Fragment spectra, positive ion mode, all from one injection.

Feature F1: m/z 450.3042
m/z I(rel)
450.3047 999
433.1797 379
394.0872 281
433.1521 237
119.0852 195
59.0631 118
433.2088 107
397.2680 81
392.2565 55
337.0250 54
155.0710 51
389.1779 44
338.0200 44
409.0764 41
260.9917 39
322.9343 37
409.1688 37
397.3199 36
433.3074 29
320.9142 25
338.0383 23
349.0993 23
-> Tentative composition C23H40N5O4+. This ion alone may not settle the call. Retention time: 55 s.

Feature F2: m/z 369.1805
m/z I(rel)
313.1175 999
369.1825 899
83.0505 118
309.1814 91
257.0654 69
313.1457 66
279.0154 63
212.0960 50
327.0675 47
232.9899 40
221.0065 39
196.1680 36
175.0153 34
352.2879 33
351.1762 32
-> Tentative composition C21H25N2O4+. This scan alone may not settle the call. (p = 0.65). Retention time: 57 s.
Annotated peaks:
313.1175: C17H17N2O4+ loss of C4H8
313.1457: C19H21O4+ loss of C2H4N2
369.1825: C21H25N2O4+ (precursor)

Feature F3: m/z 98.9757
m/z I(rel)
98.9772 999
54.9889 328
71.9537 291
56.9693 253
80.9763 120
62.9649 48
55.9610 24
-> Likely inorganic or metal-containing ion. (p = 0.80). Retention time: 56 s.

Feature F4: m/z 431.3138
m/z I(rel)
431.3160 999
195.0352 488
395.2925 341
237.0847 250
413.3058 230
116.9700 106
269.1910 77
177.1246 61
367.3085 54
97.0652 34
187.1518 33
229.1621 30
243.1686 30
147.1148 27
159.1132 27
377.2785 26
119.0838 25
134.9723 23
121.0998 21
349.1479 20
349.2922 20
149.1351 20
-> Tentative composition C27H43O4+. Retention time: 45 s.

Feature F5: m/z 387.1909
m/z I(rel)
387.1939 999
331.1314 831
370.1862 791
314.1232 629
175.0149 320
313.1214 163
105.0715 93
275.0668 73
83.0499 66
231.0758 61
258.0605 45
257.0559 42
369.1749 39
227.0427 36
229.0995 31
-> Neutral losses: C4H8 to 331.1314. Small ions: 83.0499 C5H7O+. Formula: undetermined. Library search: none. Retention time: 51 s.

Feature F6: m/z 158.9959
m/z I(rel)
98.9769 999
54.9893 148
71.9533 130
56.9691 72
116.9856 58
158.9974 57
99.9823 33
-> Likely inorganic or metal-containing ion. (p = 0.80). Retention time: 56 s.

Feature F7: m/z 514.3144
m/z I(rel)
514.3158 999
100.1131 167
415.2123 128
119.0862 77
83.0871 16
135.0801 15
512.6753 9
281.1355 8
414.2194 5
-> Small ions: 119.0862 C9H11+, 100.1131 C6H14N+. Formula candidates: C30H44NO6+ 0.42. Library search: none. Retention time: 42 s.

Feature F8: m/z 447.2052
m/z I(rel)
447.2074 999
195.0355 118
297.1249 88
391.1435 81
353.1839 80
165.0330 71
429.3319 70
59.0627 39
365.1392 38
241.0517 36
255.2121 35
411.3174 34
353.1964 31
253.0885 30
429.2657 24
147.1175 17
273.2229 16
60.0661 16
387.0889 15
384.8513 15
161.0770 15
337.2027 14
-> Neutral losses: C4H8 to 391.1435. Small ions: 147.1175 C11H15+. Formula: undetermined. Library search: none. Retention time: 54 s.

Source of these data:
Organism: Homo sapiens
Sample: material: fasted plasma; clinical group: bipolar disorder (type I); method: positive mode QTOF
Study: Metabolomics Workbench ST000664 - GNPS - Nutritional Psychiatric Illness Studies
